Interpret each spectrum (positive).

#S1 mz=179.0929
56.0136; 12% (C2H2NO+)
58.0656; 33% (C3H8N+)
59.0608; 13% (C2H7N2+)
91.0542; 17%
95.0605; 22% (C5H7N2+ (C3H4N2O lost))
96.0553; 9% (C4H6N3+ (C4H5NO lost))
97.0396; 13% (C4H5N2O+ (C4H6N2 lost))
97.0761; 19% (C5H9N2+ (C3H2N2O lost))
119.0491; 62%
121.0757; 16% (C7H9N2+ (CH2N2O lost))
124.0867; 9% (C6H10N3+ (C2HNO lost))
136.0871; 23% (C7H10N3+ (HNCO lost))
137.0820; 100% (C6H9N4+ (C2H2O lost))
137.1066; 19%
138.0668; 10% (C6H8N3O+ (C2H3N lost))
138.0910; 11% (C6H10N4+•)
138.1022; 70%
139.0861; 12% (C7H11N2O+ (CN2 lost))
161.1071; 9%
162.1026; 20%
163.0861; 9%
179.0932; 48% (C8H11N4O+ precursor)
Best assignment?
Ion C8H11N4O+, likely [M+H]+ of C8H10N4O; structure open. RT = 7.1 min

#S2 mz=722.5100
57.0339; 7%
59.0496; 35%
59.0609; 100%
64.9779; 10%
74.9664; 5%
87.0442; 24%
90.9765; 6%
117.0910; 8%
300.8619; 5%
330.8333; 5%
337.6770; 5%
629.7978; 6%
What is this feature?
By mass alone: 87.0442 C4H7O2+, 59.0609 C2H7N2+, 59.0496 C3H7O+, 57.0339 C3H5O+. No formula scored well. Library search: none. RT = 7.1 min

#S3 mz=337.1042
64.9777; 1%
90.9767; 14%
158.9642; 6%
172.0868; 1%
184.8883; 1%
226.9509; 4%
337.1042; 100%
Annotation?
The ion is C18H18NaO5+. Another ion of the same compound would help confirm this. RT = 7.1 min

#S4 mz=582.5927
64.9779; 4%
90.9768; 16%
107.9667; 8%
158.9635; 15%
162.9980; 2%
226.9521; 21%
242.9256; 3%
243.9411; 10%
263.9591; 3%
281.2943; 39% (C18H37N2+)
282.2783; 100% (C18H36NO+)
283.2827; 17%
299.3047; 28% (C18H39N2O+)
300.3089; 4%
307.8337; 2%
537.5341; 20% (C34H69N2O2+ (C2H7N lost))
538.5389; 4%
What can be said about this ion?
[M+NH4]+ of C36H72N2O2; a weak lead is N-[2-(hexadecanoylamino)ethyl]octadecanamide, CCCCCCCCCCCCCCCCCC(=O)NCCNC(=O)CCCCCCCCCCCCCCC or something close to it. RT = 7.2 min.
Possible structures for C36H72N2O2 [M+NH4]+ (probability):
0.42 N-[2-(hexadecanoylamino)ethyl]octadecanamide, CCCCCCCCCCCCCCCCCC(=O)NCCNC(=O)CCCCCCCCCCCCCCC
0.58 not listed

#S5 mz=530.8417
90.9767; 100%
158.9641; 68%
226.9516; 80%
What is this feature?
Reads as salt cluster ion (C5H9O12Cl2Na7K+). RT = 7.2 min

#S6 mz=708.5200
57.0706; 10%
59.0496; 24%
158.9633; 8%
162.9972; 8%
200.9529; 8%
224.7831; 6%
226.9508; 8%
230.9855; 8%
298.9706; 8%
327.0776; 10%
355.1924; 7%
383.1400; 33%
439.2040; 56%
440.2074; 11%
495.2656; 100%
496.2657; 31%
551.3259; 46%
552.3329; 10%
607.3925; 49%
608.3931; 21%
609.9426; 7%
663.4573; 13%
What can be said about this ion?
By mass alone: 59.0496 C3H7O+, 57.0706 C4H9+. No formula scored well. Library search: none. RT = 7.2 min

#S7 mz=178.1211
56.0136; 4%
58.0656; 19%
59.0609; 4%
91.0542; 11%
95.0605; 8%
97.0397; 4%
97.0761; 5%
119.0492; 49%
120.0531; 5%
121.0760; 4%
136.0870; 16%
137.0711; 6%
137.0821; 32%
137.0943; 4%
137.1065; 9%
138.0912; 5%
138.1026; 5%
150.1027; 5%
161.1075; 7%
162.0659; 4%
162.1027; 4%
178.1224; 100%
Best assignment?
By mass alone: 121.0760 C7H9N2+, 91.0542 C7H7+, 59.0609 C2H7N2+, 58.0656 C3H8N+, 56.0136 C2H2NO+. No formula scored well. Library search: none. RT = 7.2 min

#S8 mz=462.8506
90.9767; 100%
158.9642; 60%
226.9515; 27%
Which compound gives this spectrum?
Reads as salt cluster ion (C4H8O10Cl2Na6K+). RT = 7.2 min

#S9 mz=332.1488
91.0542; 5% (C7H7+)
105.0336; 7% (C7H5O+)
149.0599; 100% (C9H9O2+)
150.0630; 11%
240.2682; 3%
What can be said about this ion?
Likely Diethylene glycol dibenzoate, O=C(OCCOCCOC(=O)c1ccccc1)c1ccccc1 or a close isomer (C18H18O5, [M+NH4]+). RT = 7.2 min.
Possible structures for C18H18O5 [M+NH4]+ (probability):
0.49 Diethylene glycol dibenzoate, O=C(OCCOCCOC(=O)c1ccccc1)c1ccccc1
0.51 not listed

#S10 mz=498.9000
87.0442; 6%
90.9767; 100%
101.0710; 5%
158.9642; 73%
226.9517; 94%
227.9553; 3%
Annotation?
Reads as salt cluster ion (C7H3O10F6Na6+). RT = 7.3 min

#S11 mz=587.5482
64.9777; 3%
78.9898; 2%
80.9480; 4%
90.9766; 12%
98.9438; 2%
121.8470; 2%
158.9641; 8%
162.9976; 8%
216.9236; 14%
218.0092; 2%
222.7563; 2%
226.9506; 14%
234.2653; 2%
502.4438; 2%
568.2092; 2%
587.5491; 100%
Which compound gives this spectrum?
Likely inorganic or metal-containing ion. RT = 7.3 min

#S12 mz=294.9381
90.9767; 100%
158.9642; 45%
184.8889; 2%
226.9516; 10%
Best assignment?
Likely inorganic or metal-containing ion. RT = 7.3 min

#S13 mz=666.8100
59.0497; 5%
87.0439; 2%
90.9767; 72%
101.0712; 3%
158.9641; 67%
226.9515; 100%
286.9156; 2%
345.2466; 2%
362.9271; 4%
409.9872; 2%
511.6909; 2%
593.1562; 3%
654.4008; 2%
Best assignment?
Likely inorganic or metal-containing ion. RT = 7.3 min

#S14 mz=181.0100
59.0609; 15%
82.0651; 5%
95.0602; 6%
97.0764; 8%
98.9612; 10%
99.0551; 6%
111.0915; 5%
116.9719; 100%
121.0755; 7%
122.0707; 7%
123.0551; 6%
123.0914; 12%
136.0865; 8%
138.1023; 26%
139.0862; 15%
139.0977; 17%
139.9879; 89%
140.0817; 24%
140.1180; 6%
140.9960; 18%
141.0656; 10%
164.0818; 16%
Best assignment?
No formula scored well. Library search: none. RT = 7.3 min

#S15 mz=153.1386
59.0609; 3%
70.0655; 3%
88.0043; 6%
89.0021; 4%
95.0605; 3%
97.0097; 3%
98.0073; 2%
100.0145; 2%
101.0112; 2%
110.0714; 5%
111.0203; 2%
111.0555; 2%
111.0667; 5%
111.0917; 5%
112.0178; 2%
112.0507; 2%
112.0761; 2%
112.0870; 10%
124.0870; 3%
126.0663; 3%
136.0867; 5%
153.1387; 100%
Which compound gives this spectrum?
Ion formula probably C9H17N2+. This scan alone may not settle the call. RT = 7.3 min

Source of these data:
Sample origin: Homo sapiens
Mass spectrometer: Q Exactive
Method: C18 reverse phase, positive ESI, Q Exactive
Extract: ethanol-water (9:1)
Run type: standard
MassIVE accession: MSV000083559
